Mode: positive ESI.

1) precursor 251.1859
57.0344 <6>(C3H5O+ (C9H22O4 lost)) 59.0500 <100>(C3H7O+ (C9H20O4 lost)) 64.0165 <3> 72.0815 <3> 81.0342 <3> 98.0606 <3> 117.0914 <24>(C6H13O2+ (C6H14O3 lost)) 175.1332 <3> 188.1159 <2> 234.1218 <5>
Annotation: Tentatively Tetrapropylene glycol, CC(O)COC(C)COC(C)COC(C)CO or a related isomer (C12H26O5, [M+H]+). Likely class: Organooxygen compounds. (p = 0.51). Eluted at 1871 s.
Chance of each structure for C12H26O5 [M+H]+: Tetrapropylene glycol, CC(O)COC(C)COC(C)COC(C)CO, p=0.47; CC(O)COCC(C)OC(C)COCC(C)O, p=0.07; 1-[2-[2-(2-hydroxypropoxy)propoxy]propoxy]propan-2-ol, CC(O)COCC(C)OCC(C)OCC(C)O, p=0.06; 3-[3-[3-(3-hydroxypropoxy)propoxy]propoxy]propan-1-ol, OCCCOCCCOCCCOCCCO, p=0.04; not listed, p=0.36

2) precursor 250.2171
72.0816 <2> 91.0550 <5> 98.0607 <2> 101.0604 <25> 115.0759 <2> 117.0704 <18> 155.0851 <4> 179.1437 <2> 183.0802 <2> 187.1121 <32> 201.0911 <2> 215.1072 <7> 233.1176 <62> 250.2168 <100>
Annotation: Formula: undetermined. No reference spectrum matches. Eluted at 1876 s.

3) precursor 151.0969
87.0046 <9> 89.0604 <100>(C4H9O2+ (piece *CCOCCO)) 100.0249 <12> 105.0038 <3> 107.0708 <4>(C4H11O3+ (C2H4O lost)) 110.0091 <5> 113.9641 <3> 128.0197 <29> 146.0300 <6> 151.0968 <3>(C6H15O4+ precursor)
Annotation: [M+H]+ of C6H14O4, probably Triethylene glycol, OCCOCCOCCO. (p = 0.79). Eluted at 1876 s.
Chance of each structure for C6H14O4 [M+H]+: Triethylene glycol, OCCOCCOCCO, p=0.79; not listed, p=0.21

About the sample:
Sample origin: Piper sarmentosum
Instrument: Q Exactive
Material: stem
Dataset: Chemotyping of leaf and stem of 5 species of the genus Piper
Tags: piper
